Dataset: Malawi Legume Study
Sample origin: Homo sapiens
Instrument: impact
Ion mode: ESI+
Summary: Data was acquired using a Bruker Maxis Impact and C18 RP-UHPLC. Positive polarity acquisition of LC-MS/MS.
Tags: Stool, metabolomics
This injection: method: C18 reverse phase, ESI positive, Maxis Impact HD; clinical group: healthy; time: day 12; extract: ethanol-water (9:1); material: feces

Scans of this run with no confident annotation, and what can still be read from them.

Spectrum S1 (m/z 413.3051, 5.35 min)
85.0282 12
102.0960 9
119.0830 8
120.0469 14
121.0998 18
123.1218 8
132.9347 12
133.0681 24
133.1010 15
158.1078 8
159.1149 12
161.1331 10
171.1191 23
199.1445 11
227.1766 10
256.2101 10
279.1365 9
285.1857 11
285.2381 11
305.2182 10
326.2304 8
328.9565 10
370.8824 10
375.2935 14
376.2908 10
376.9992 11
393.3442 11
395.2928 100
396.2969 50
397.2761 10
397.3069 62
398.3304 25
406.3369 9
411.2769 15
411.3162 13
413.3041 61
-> Ion formula C27H41O3+; adduct and structure open.

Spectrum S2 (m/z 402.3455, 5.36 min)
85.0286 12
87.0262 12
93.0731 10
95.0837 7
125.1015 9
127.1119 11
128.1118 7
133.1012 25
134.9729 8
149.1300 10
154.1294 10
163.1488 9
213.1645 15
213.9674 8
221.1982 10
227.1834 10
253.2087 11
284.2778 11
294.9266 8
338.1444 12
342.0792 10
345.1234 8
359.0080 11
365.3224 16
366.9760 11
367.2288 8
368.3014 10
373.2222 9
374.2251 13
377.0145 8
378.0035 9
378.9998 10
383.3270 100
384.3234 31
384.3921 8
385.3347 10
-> Low-mass fragments fit 163.1488 C12H19+, 133.1012 C10H13+, 127.1119 C8H15O+, 85.0286 C4H5O2+.

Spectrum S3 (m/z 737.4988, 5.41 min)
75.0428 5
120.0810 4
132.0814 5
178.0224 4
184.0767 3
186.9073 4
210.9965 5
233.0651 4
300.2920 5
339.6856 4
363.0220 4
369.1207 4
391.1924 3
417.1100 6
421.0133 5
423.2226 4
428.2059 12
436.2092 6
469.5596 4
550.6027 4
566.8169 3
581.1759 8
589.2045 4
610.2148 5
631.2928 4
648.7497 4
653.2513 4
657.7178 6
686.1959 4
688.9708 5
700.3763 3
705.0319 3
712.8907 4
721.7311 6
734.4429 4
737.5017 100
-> Low-mass fragments fit 132.0814 C9H10N+, 120.0810 C8H10N+. Commonly read as 120.0810 (phenylalanine immonium), though other structures fit.

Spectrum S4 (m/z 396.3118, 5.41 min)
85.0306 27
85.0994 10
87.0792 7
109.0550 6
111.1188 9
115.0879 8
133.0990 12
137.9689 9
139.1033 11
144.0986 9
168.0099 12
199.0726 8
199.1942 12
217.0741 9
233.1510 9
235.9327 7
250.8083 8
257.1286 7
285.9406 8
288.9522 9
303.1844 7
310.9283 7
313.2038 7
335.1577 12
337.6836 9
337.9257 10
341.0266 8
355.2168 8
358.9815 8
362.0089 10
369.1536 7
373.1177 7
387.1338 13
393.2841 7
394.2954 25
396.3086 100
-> Tentative composition C23H42NO4+.

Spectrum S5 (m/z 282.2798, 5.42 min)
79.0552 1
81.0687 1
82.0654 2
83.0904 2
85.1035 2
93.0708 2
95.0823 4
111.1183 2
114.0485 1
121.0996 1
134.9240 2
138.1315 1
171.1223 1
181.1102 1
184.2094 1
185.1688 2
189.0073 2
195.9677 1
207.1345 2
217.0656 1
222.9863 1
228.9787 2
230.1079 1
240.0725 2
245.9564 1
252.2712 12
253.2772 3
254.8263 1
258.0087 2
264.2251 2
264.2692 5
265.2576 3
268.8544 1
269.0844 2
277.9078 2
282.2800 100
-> Ion formula C18H36NO+; adduct and structure open.

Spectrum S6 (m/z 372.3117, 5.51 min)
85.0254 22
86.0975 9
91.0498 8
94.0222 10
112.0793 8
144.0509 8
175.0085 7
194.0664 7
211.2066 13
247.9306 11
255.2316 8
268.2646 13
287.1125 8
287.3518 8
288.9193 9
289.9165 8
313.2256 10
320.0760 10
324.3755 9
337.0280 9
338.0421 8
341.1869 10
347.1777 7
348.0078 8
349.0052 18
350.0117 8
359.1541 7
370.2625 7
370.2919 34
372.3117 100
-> Tentative composition C21H42NO4+.

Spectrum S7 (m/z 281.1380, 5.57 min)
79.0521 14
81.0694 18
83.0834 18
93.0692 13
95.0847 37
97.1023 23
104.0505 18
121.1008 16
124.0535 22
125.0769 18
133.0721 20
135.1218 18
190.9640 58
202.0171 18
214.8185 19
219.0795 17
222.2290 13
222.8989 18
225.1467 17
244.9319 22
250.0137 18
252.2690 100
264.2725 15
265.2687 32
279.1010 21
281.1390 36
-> Tentative composition C15H21O5+. A better scan would help confirm this. Some main peaks are unassigned, so the spectrum may be mixed.

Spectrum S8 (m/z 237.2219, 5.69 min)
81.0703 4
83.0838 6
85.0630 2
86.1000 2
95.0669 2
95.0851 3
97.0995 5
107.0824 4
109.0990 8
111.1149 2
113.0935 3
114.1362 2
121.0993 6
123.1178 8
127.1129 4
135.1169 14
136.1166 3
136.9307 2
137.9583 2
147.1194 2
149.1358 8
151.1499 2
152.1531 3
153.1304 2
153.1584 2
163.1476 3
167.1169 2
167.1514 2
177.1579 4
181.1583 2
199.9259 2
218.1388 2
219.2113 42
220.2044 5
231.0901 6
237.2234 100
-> Precursor loses H2O to 219.2113. Candidate ion formulas, none certain: C16H29O+, score 0.94. If C16H29O+: fragment formulas: 219.2113 C16H27+, 181.1583 C12H21O+, 163.1476 C12H19+, 135.1169 C10H15+, 123.1178 C9H15+, 95.0851 C7H11+, 81.0703 C6H9+.

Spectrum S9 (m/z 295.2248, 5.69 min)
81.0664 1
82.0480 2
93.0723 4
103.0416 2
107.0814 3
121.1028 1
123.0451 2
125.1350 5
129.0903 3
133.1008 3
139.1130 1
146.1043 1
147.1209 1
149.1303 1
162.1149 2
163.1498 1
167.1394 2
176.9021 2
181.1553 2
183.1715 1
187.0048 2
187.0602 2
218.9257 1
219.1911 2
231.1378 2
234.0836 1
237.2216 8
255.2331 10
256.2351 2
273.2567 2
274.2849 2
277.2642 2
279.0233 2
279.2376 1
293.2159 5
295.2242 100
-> Tentative composition C16H32NaO3+. A better scan would help confirm this.

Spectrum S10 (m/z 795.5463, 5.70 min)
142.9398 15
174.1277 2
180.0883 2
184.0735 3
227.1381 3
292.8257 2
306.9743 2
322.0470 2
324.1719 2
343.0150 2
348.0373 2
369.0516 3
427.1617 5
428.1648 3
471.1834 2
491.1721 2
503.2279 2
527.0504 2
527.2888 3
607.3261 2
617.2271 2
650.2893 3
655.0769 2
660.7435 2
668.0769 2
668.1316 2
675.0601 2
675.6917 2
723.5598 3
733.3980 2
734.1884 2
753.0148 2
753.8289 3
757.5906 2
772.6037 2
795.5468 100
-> Tentative composition C39H80NaO14+. Another ion of the same compound would help confirm this.

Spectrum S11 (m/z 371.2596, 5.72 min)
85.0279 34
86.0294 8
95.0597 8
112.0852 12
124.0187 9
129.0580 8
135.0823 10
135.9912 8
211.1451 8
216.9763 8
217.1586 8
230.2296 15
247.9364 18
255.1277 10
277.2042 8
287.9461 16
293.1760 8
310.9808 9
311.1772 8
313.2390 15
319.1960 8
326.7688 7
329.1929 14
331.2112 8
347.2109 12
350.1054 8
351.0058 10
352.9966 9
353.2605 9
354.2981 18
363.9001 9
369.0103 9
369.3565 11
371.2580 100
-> Tentative composition C24H35O3+. A better scan would help confirm this.

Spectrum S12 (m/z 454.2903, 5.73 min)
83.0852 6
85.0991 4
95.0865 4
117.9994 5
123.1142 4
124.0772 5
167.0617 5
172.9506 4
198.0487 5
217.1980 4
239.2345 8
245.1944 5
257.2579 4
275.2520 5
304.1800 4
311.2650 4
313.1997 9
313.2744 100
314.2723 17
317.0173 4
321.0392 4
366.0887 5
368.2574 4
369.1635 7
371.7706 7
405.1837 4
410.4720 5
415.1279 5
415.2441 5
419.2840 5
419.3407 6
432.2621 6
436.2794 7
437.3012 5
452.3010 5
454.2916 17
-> Ion formula C21H45NO7P+; adduct and structure open. A better scan would help confirm this.
Assigned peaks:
454.2916 C21H45NO7P+ (precursor)
368.2574 C17H39NO5P+ (loss of C4H6O2)
313.2744 C19H37O3+
83.0852 C6H11+

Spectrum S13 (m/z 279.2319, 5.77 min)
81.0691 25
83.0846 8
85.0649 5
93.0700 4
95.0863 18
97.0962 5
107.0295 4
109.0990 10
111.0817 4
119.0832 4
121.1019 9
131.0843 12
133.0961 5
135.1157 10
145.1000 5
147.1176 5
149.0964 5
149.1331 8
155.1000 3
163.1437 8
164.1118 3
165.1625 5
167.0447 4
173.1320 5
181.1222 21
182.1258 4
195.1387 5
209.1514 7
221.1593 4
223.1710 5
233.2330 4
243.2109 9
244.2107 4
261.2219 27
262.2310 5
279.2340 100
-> Precursor loses H2O to 261.2219, 2 H2O to 243.2109. Candidate ion formulas, none certain: C18H31O2+, score 0.92. If C18H31O2+: assigned ions: 261.2219 C18H29O+, 243.2109 C18H27+, 195.1387 C12H19O2+, 181.1222 C11H17O2+, 149.1331 C11H17+, 149.0964 C10H13O+, 147.1176 C11H15+, 121.1019 C9H13+, 95.0863 C7H11+, 93.0700 C7H9+, 85.0649 C5H9O+, 83.0846 C6H11+, 81.0691 C6H9+.

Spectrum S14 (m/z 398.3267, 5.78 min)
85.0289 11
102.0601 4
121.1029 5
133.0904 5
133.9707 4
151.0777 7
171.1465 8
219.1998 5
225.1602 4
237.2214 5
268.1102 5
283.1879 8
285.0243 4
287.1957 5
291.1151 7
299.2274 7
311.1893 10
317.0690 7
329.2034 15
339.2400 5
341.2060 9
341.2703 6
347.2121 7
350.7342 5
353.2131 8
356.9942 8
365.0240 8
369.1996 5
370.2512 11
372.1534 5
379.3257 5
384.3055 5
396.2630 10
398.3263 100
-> Tentative composition C23H44NO4+.

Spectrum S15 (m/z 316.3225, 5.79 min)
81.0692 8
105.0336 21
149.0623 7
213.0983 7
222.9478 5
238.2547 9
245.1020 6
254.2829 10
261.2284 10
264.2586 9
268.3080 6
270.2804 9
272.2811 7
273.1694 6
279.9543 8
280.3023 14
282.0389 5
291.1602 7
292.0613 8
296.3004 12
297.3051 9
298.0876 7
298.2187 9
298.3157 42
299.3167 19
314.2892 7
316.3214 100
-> Tentative composition C19H42NO2+.
